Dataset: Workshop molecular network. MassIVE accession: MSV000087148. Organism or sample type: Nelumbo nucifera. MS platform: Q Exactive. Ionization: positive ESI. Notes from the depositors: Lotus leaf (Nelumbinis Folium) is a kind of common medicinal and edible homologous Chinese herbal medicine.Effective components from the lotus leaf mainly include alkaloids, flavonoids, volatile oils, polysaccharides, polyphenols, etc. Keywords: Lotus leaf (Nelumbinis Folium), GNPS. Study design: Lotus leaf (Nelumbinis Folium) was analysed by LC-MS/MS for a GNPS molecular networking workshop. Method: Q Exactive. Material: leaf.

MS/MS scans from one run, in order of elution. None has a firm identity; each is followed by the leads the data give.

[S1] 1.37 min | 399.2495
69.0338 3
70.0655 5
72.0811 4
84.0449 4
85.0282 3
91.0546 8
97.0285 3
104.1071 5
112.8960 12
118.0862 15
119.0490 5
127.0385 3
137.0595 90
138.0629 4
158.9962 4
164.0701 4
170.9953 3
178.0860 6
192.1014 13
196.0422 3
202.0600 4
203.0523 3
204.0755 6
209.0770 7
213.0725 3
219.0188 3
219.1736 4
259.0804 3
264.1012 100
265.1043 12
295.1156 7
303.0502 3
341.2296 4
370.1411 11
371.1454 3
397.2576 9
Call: Fragments with one fitting formula: 118.0862 C5H12NO2+, 91.0546 C7H7+.

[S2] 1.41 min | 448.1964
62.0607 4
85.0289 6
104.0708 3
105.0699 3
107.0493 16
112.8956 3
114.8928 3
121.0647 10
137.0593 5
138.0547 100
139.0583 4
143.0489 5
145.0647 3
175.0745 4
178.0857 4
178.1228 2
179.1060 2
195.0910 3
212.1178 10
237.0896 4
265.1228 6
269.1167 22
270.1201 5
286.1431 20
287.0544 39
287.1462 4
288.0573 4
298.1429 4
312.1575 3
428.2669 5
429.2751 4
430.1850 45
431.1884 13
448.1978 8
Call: Ion C23H30NO8+, likely [M+H]+ of C23H29NO8; structure open.
Peak assignments: m/z 448.1978 C23H30NO8+ (precursor) | m/z 287.0544 C15H11O6+ | m/z 286.1431 C17H20NO3+ | m/z 269.1167 C17H17O3+ | m/z 265.1228 C18H17O2+ | m/z 143.0489 C10H7O+ | m/z 138.0547 C7H8NO2+ | m/z 137.0593 C8H9O2+ | m/z 121.0647 C8H9O+ | m/z 107.0493 C7H7O+ | m/z 85.0289 C4H5O2+

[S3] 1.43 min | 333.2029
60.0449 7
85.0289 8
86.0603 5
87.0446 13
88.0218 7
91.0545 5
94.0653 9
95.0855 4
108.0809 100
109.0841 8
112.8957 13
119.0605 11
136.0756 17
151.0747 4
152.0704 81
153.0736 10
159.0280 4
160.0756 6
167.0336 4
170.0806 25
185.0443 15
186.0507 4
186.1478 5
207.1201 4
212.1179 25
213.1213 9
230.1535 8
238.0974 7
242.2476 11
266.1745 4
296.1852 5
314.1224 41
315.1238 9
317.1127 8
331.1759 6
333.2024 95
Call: Fragments with one fitting formula: 119.0605 C7H7N2+, 108.0809 C7H10N+, 94.0653 C6H8N+, 87.0446 C4H7O2+, 86.0603 C4H8NO+, 85.0289 C4H5O2+, 60.0449 C2H6NO+.

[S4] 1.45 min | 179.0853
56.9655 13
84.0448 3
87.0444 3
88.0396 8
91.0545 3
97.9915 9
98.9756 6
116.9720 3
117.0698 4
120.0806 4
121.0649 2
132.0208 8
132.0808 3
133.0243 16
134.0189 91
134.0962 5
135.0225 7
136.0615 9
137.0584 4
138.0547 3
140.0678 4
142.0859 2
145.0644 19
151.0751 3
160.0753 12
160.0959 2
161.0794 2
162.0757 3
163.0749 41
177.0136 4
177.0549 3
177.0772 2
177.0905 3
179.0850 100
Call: Probably not a sample metabolite as such: calcium adduct ion, CaC8H15N2+.

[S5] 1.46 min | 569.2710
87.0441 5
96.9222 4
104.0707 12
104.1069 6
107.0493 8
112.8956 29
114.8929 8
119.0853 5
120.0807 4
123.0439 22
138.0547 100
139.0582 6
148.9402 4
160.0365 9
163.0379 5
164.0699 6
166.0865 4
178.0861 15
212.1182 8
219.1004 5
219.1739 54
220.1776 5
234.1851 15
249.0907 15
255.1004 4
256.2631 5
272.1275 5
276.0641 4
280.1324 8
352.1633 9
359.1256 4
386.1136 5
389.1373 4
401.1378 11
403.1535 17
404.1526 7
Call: Fragments with one fitting formula: 138.0547 C7H8NO2+, 123.0439 C7H7O2+, 119.0853 C9H11+, 107.0493 C7H7O+, 104.1069 C5H14NO+, 104.0707 C4H10NO2+.

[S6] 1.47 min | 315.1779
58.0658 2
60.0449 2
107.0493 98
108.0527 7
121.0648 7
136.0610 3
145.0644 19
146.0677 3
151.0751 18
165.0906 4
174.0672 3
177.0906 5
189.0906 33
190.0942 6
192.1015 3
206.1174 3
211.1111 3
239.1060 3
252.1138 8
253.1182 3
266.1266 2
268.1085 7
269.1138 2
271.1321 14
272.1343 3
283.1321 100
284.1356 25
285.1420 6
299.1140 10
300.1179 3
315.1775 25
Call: Tentative composition C19H24NO3+. The selected precursor is its M+1 isotope peak.

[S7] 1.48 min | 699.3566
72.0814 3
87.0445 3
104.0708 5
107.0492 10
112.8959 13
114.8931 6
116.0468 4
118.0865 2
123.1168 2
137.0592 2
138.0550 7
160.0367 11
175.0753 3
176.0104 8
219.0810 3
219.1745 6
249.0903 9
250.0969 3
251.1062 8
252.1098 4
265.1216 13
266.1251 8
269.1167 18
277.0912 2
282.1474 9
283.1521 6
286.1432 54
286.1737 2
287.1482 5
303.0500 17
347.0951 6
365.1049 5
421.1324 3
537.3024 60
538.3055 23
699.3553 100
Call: Fragments with one fitting formula: 138.0550 C7H8NO2+, 107.0492 C7H7O+, 104.0708 C4H10NO2+.

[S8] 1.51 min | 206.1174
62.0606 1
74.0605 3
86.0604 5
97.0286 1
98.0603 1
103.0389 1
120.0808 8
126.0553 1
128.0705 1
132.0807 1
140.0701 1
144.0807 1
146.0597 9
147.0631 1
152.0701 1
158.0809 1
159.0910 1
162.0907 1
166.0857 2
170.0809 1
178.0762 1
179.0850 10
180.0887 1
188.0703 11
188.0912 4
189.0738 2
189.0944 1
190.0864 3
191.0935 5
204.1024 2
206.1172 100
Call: Ion C12H16NO2+, likely [M+H]+ of C12H15NO2; structure open.
Peak assignments: m/z 206.1172 C12H16NO2+ (precursor) | m/z 191.0935 C11H13NO2+• | m/z 190.0864 C11H12NO2+ (loss of CH4) | m/z 166.0857 C9H12NO2+ (loss of C3H4) | m/z 162.0907 C10H12NO+ (loss of C2H4O) | m/z 152.0701 C8H10NO2+ (loss of C4H6) | m/z 146.0597 C9H8NO+ (loss of C3H8O) | m/z 144.0807 C10H10N+ (loss of C2H6O2) | m/z 140.0701 C7H10NO2+ (loss of C5H6) | m/z 132.0807 C9H10N+ (loss of C3H6O2) | m/z 128.0705 C6H10NO2+ (loss of C6H6) | m/z 126.0553 C6H8NO2+ (loss of C6H8) | m/z 120.0808 C8H10N+ (loss of C4H6O2) | m/z 98.0603 C5H8NO+ | m/z 97.0286 C5H5O2+ | m/z 86.0604 C4H8NO+ | m/z 74.0605 C3H8NO+ | m/z 62.0606 C2H8NO+

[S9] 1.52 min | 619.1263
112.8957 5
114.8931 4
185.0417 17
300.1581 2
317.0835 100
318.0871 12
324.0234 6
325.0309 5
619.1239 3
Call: Ion formula C26H28NaO16+; adduct and structure open.

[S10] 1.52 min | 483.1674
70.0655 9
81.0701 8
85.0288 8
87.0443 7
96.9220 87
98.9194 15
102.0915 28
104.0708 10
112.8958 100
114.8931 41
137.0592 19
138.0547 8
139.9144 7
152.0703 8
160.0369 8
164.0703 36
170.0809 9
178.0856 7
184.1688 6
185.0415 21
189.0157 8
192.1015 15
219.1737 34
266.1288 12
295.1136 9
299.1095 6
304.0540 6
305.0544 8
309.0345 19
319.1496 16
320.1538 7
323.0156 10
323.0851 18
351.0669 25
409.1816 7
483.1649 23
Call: Fragments with one fitting formula: 170.0809 C8H12NO3+, 152.0703 C8H10NO2+, 138.0547 C7H8NO2+, 104.0708 C4H10NO2+, 102.0915 C5H12NO+, 87.0443 C4H7O2+, 85.0288 C4H5O2+, 81.0701 C6H9+, 70.0655 C4H8N+.

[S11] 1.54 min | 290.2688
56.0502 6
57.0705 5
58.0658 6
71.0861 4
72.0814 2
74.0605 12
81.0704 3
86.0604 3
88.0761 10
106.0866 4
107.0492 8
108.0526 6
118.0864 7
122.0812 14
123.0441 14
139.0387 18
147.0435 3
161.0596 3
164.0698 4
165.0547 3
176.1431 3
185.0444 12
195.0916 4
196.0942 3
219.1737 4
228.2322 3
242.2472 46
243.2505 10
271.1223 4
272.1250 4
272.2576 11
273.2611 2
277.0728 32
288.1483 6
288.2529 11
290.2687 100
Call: Ion formula C16H36NO3+; adduct and structure open.

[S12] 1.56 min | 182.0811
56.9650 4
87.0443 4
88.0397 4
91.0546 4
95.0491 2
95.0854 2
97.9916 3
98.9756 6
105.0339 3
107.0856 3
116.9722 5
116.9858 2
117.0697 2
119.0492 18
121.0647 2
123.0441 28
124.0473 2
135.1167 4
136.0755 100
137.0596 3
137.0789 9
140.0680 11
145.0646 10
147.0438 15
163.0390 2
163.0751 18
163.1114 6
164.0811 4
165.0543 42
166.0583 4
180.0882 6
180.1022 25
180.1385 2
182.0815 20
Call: Likely Tyrosine, NC(Cc1ccc(O)cc1)C(=O)O (C9H11NO3, [M+H]+). Likely class: Carboxylic acids and derivatives.
Peak assignments: m/z 182.0815 C9H12NO3+ (precursor) | m/z 165.0543 C9H9O3+ (loss of NH3) | m/z 147.0438 C9H7O2+ (loss of H2O + NH3) | m/z 136.0755 C8H10NO+ tyrosine immonium | m/z 123.0441 C7H7O2+ (loss of C2H5NO) | m/z 119.0492 C8H7O+ (loss of CH5NO2) | m/z 91.0546 C7H7+ benzyl/tropylium | m/z 88.0397 C3H6NO2+ (loss of C6H6O)
Chance of each structure for C9H11NO3 [M+H]+: Tyrosine, NC(Cc1ccc(O)cc1)C(=O)O (88%) | not listed (12%)

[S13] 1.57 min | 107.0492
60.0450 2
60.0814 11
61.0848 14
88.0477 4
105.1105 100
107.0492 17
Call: Tentative composition C7H7O+. May be an in-source fragment. Much of the strong signal is not assigned to this ion.

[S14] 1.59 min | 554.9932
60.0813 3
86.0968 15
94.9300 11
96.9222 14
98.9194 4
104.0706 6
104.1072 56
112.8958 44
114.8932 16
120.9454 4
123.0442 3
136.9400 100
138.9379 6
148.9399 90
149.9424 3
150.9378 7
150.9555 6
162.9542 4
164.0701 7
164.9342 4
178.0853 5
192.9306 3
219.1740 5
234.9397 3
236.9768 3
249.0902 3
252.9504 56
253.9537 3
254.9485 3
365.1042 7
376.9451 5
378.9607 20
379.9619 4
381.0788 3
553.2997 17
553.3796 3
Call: Reads as inorganic or metal-containing ion.

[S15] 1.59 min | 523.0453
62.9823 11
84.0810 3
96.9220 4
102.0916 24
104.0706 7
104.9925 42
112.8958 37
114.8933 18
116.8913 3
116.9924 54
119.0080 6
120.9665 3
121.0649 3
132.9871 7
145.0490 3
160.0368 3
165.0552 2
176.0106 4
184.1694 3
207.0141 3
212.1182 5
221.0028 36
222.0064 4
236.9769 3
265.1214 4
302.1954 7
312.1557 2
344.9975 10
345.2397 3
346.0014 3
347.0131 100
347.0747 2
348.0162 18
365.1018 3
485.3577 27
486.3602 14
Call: Neutral losses: C6H8O6 to 347.0131. Fragments with one fitting formula: 104.0706 C4H10NO2+, 102.0916 C5H12NO+.
